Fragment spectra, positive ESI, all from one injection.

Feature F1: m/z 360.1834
105.033  94 = C7H5O+
106.037  6
163.076  100 = C10H11O2+ loss of C10H15NO3
164.080  10
179.003  4
197.014  7
215.025  11
Annotation?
Tentative composition C20H26NO5+. This ion alone may not settle the call. (p = 0.72). It comes off at 404 s.

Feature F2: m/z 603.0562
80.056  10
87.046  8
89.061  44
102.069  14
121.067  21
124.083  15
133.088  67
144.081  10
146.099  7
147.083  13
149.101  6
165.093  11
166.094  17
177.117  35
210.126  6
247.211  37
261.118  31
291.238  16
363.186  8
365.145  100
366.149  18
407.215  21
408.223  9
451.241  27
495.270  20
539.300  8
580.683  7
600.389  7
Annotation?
Small ions: 89.061 C4H9O2+, 87.046 C4H7O2+. Possible markers: 89.061 (polyethylene glycol unit). Formula: undetermined. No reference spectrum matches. It comes off at 413 s.

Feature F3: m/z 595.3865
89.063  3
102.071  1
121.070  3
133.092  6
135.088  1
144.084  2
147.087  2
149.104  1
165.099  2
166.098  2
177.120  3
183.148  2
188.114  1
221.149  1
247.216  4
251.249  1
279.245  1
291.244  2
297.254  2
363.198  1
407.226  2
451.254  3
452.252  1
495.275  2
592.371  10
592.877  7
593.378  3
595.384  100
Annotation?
Tentative composition C31H56NaO9+. A better scan would help confirm this. It comes off at 424 s.

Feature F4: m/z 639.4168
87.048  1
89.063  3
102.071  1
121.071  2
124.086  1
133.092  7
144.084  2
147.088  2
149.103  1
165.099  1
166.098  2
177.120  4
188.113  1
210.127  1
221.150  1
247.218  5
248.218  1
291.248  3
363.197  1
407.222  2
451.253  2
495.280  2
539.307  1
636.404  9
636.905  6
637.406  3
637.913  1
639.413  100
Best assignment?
Tentative composition C33H60NaO10+. A better scan would help confirm this. It comes off at 420 s.

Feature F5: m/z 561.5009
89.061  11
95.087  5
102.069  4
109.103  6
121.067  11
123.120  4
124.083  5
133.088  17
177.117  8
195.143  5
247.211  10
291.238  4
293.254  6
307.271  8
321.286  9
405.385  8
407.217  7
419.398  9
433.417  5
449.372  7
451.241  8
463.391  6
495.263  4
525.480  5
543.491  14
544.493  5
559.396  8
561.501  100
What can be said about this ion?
Neutral losses: H2O to 543.491, 2 H2O to 525.480. Small ions: 109.103 C8H13+, 95.087 C7H11+, 89.061 C4H9O2+. Possible markers: 89.061 (polyethylene glycol unit). Formula: undetermined. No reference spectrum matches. It comes off at 412 s.

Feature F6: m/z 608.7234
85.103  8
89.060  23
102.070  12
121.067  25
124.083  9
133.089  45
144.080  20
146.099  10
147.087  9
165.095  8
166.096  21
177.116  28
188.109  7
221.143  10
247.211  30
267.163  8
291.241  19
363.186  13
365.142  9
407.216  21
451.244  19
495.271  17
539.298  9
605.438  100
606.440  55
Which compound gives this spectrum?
Small ions: 89.060 C4H9O2+, 85.103 C6H13+. Possible markers: 89.060 (polyethylene glycol unit). Formula: undetermined. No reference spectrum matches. It comes off at 412 s.

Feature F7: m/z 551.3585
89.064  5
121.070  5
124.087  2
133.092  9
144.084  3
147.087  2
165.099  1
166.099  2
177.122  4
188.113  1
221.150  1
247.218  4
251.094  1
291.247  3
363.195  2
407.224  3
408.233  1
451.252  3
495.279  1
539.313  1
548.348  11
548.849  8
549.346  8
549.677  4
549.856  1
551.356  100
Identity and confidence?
Tentative composition C29H52NaO8+. This ion alone may not settle the call. It comes off at 421 s.

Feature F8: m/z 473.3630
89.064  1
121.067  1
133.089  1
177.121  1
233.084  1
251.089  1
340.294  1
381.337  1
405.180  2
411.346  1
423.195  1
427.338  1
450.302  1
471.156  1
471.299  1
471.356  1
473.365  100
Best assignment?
Tentative composition C30H49O4+. A better scan would help confirm this. It comes off at 427 s.

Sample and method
Species: Homo sapiens
MS platform: maXis
Preparation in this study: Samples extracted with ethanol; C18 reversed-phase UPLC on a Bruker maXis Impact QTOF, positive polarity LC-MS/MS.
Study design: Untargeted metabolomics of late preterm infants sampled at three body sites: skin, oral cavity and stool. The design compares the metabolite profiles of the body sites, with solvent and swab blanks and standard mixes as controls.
Sample metadata: clinical group: healthy late preterm infant; material: skin swab; method: C18 RP-UPLC maXis Impact positive mode
Repository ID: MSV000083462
